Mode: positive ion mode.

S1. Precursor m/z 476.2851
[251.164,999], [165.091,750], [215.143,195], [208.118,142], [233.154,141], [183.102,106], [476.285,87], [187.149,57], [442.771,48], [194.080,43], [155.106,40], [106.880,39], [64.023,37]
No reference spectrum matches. Tentative formulas, best first: C23H42NO9+ (82% of fragment height). If C23H42NO9+: main product ions: 251.164 C15H23O3+, 233.154 C15H21O2+, 215.143 C15H19O+, 208.118 C8H18NO5+, 187.149 C14H19+, 183.102 C10H15O3+, 165.091 C10H13O2+, 155.106 C9H15O2+. Retention 5.3 min.

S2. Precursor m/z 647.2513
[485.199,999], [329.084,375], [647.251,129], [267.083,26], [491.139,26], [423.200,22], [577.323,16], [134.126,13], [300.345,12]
Best ion formula, uncertain: C27H44NaO16+. Estimated probability 0.81. Retention 5.3 min.
Assigned peaks: 329.084: C12H18NaO9+; 485.199: C21H34NaO11+ loss of C6H10O5; 647.251: C27H44NaO16+ precursor

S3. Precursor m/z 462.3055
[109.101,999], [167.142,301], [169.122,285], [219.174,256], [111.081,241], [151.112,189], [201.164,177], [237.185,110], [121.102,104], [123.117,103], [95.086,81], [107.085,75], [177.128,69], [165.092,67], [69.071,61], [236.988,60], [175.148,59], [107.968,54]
Best ion formula, uncertain: C23H44NO8+. Estimated probability 0.70. Retention 5.3 min.
Assigned peaks: 69.071: C5H9+; 95.086: C7H11+; 107.085: C8H11+; 109.101: C8H13+; 111.081: C7H11O+; 121.102: C9H13+; 123.117: C9H15+; 151.112: C10H15O+; 165.092: C10H13O2+; 167.142: C11H19O+; 169.122: C10H17O2+; 175.148: C13H19+; 177.128: C12H17O+; 201.164: C15H21+; 219.174: C15H23O+; 237.185: C15H25O2+

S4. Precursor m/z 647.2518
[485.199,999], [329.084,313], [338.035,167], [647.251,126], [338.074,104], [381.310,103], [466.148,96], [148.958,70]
Best ion formula, uncertain: C27H44NaO16+. A better scan would help confirm this. Estimated probability 0.79. Retention 5.4 min.
Assigned peaks: 329.084: C12H18NaO9+; 485.199: C21H34NaO11+ loss of C6H10O5; 647.251: C27H44NaO16+ precursor

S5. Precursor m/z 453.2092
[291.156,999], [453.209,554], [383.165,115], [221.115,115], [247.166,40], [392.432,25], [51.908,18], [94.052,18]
Best ion formula, uncertain: C21H34NaO9+. Estimated probability 0.81. Retention 5.4 min.
Assigned peaks: 221.115: C11H18NaO3+; 247.166: C14H24NaO2+; 291.156: C15H24NaO4+ loss of C6H10O5; 453.209: C21H34NaO9+ precursor

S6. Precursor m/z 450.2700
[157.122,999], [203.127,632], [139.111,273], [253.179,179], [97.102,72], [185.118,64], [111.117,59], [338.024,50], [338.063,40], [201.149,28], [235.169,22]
Likely formula C21H36O9 ([M+NH4]+, ion C21H40NO9+). This ion alone may not settle the call. Estimated probability 0.89. Retention 5.4 min.
Assigned peaks: 97.102: C7H13+; 111.117: C8H15+; 139.111: C9H15O+; 157.122: C9H17O2+; 185.118: C10H17O3+; 203.127: C10H19O4+; 253.179: C15H25O3+ loss of C6H15NO6

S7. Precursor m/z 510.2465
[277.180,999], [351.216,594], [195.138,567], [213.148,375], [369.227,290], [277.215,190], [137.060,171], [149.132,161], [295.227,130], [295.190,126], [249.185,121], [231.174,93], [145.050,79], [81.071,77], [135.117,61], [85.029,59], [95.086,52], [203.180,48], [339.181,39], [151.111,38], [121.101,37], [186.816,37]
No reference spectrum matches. Tentative formulas, best first: C22H41NO10P+ (97% of fragment height). Neutral losses: C2H8NO4P to 369.227. Fragments with one fitting formula: 149.132 C11H17+, 145.050 C6H9O4+, 135.117 C10H15+, 95.086 C7H11+, 85.029 C4H5O2+. Retention 5.5 min.

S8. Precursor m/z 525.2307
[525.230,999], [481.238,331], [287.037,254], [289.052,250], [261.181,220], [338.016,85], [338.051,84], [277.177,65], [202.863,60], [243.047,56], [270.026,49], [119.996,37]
Likely formula C24H38O11 ([M+Na]+, ion C24H38NaO11+). Retention 5.5 min.

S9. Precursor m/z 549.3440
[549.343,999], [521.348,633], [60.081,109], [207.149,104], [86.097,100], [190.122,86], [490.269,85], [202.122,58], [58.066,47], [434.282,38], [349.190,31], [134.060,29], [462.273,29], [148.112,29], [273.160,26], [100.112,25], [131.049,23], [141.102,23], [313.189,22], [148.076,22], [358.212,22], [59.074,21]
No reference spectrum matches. No formula scored well. Neutral losses: CO to 521.348, C3H9N to 490.269. Fragments with one fitting formula: 86.097 C5H12N+, 60.081 C3H10N+. Retention 5.5 min.

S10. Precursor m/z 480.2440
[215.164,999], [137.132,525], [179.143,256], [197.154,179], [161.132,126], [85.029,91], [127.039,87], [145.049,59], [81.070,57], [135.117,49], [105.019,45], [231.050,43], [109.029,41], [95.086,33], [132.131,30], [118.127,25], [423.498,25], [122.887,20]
Likely formula C21H34O11 ([M+NH4]+, ion C21H38NO11+). A better scan would help confirm this. Estimated probability 0.87. Retention 5.5 min.
Assigned peaks: 81.070: C6H9+; 85.029: C4H5O2+; 105.019: C3H5O4+; 109.029: C6H5O2+; 127.039: C6H7O3+; 135.117: C10H15+; 137.132: C10H17+; 145.049: C6H9O4+; 161.132: C12H17+; 179.143: C12H19O+; 197.154: C12H21O2+; 215.164: C12H23O3+; 231.050: C9H11O7+

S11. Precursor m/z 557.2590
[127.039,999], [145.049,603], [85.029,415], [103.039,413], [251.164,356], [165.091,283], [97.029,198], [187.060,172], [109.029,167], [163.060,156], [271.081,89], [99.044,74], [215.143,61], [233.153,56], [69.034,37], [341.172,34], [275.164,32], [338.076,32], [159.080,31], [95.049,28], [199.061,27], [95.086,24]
Likely formula C27H40O12 ([M+H]+, ion C27H41O12+). Estimated probability 0.82. Retention 5.6 min.
Assigned peaks: 85.029: C4H5O2+; 97.029: C5H5O2+; 99.044: C5H7O2+; 103.039: C4H7O3+; 109.029: C6H5O2+; 127.039: C6H7O3+; 145.049: C6H9O4+; 163.060: C6H11O5+; 165.091: C10H13O2+; 187.060: C8H11O5+; 215.143: C15H19O+; 233.153: C15H21O2+; 251.164: C15H23O3+; 271.081: C12H15O7+

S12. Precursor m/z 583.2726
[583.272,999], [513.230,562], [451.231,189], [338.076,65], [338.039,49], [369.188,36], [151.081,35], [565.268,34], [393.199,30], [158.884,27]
Best ion formula, uncertain: C27H44NaO12+. Estimated probability 0.53. Retention 5.6 min.
Assigned peaks: 369.188: C17H30NaO7+; 451.231: C22H36NaO8+ loss of C5H8O4; 513.230: C23H38NaO11+ loss of C4H6O; 583.272: C27H44NaO12+ precursor

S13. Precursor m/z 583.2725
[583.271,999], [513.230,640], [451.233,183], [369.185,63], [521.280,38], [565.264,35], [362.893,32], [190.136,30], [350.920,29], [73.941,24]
Best ion formula, uncertain: C27H44NaO12+. Estimated probability 0.53. Retention 5.6 min.
Assigned peaks: 451.233: C24H35O8+ loss of C3H9NaO4; 513.230: C23H38NaO11+ loss of C4H6O; 565.264: C27H42NaO11+ loss of H2O; 583.271: C27H44NaO12+ precursor

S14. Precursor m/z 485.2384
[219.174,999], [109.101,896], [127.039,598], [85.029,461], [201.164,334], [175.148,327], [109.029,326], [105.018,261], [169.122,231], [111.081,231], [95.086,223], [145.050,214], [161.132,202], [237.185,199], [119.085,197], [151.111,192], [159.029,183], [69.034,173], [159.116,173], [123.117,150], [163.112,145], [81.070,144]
Likely formula C24H36O10 ([M+H]+, ion C24H37O10+). Estimated probability 0.76. Retention 5.6 min.
Assigned peaks: 69.034: C4H5O+; 81.070: C6H9+; 85.029: C4H5O2+; 95.086: C7H11+; 105.018: C3H5O4+; 109.029: C6H5O2+; 109.101: C8H13+; 111.081: C7H11O+; 119.085: C9H11+; 123.117: C9H15+; 127.039: C6H7O3+; 145.050: C6H9O4+; 151.111: C10H15O+; 159.029: C6H7O5+; 159.116: C12H15+; 161.132: C12H17+; 163.112: C11H15O+; 169.122: C10H17O2+; 175.148: C13H19+; 201.164: C15H21+; 219.174: C15H23O+; 237.185: C15H25O2+

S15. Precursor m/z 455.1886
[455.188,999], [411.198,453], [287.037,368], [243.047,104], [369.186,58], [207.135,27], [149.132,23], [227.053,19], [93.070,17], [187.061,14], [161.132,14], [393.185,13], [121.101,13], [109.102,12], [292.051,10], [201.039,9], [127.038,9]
Likely formula C20H32O10 ([M+Na]+, ion C20H32NaO10+). Estimated probability 0.83. Retention 5.7 min.
Assigned peaks: 149.132: C11H17+; 207.135: C11H20NaO2+; 227.053: C8H12NaO6+; 243.047: C8H12NaO7+; 287.037: C9H12NaO9+ loss of C11H20O; 411.198: C19H32NaO8+ loss of CO2; 455.188: C20H32NaO10+ precursor

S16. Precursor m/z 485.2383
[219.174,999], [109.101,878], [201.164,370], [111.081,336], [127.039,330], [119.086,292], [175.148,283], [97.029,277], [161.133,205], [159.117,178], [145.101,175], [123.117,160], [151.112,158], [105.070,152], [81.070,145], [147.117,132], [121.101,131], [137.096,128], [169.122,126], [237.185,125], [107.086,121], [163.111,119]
Likely formula C24H36O10 ([M+H]+, ion C24H37O10+). Estimated probability 0.75. Retention 5.7 min.
Assigned peaks: 81.070: C6H9+; 97.029: C5H5O2+; 105.070: C8H9+; 107.086: C8H11+; 109.101: C8H13+; 111.081: C7H11O+; 119.086: C9H11+; 121.101: C9H13+; 123.117: C9H15+; 127.039: C6H7O3+; 137.096: C9H13O+; 145.101: C11H13+; 147.117: C11H15+; 151.112: C10H15O+; 159.117: C12H15+; 161.133: C12H17+; 163.111: C11H15O+; 169.122: C10H17O2+; 175.148: C13H19+; 201.164: C15H21+; 219.174: C15H23O+; 237.185: C15H25O2+

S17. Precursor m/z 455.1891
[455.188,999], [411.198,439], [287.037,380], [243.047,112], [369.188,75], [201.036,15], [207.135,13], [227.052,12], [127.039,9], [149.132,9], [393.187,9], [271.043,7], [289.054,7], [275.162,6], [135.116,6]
Likely formula C20H32O10 ([M+Na]+, ion C20H32NaO10+). Estimated probability 0.83. Retention 5.7 min.
Assigned peaks: 243.047: C8H12NaO7+; 287.037: C9H12NaO9+ loss of C11H20O; 369.188: C17H30NaO7+ loss of C3H2O3; 411.198: C19H32NaO8+ loss of CO2; 455.188: C20H32NaO10+ precursor

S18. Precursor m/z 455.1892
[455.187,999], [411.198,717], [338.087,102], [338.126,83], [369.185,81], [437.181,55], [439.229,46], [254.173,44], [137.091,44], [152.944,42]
Likely formula C20H32O10 ([M+Na]+, ion C20H32NaO10+). A better scan would help confirm this. Estimated probability 0.87. Retention 5.8 min.
Assigned peaks: 411.198: C19H32NaO8+ loss of CO2; 455.187: C20H32NaO10+ precursor

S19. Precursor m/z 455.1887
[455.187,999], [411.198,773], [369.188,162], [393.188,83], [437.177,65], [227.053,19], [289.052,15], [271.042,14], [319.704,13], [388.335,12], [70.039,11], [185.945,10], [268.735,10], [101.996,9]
Likely formula C20H32O10 ([M+Na]+, ion C20H32NaO10+). Estimated probability 0.79. Retention 5.8 min.
Assigned peaks: 369.188: C17H30NaO7+ loss of C3H2O3; 393.188: C19H30NaO7+ loss of CH2O3; 411.198: C19H32NaO8+ loss of CO2; 437.177: C20H30NaO9+ loss of H2O; 455.187: C20H32NaO10+ precursor

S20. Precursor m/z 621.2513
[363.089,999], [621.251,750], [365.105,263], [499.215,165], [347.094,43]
Best ion formula, uncertain: C29H42NaO13+. Estimated probability 0.69. Retention 5.9 min.
Assigned peaks: 347.094: C12H20NaO10+; 363.089: C12H20NaO11+; 365.105: C12H22NaO11+; 499.215: C22H36NaO11+ loss of C7H6O2; 621.251: C29H42NaO13+ precursor

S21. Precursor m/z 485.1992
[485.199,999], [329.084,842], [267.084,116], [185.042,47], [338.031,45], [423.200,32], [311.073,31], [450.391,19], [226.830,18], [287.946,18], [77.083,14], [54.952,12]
Best ion formula, uncertain: C21H34NaO11+. Estimated probability 0.51. Retention 5.9 min.
Assigned peaks: 185.042: C6H10NaO5+; 267.084: C11H16NaO6+; 329.084: C12H18NaO9+ loss of C9H16O2; 485.199: C21H34NaO11+ precursor

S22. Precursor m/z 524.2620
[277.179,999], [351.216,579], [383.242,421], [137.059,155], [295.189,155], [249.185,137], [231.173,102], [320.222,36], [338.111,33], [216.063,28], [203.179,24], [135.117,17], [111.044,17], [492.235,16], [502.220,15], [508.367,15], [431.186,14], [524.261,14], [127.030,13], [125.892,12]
Best ion formula, uncertain: C23H43NO10P+. This ion alone may not settle the call. Estimated probability 0.59. Retention 6.1 min.
Assigned peaks: 137.059: C8H9O2+; 249.185: C16H25O2+; 277.179: C17H25O3+; 295.189: C17H27O4+; 351.216: C20H31O5+ loss of C3H12NO5P; 383.242: C21H35O6+ loss of C2H8NO4P; 524.261: C23H43NO10P+ precursor

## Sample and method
Organism or sample type: Aglaonema commutatum
Mass spectrometer: Orbitrap Fusion
Study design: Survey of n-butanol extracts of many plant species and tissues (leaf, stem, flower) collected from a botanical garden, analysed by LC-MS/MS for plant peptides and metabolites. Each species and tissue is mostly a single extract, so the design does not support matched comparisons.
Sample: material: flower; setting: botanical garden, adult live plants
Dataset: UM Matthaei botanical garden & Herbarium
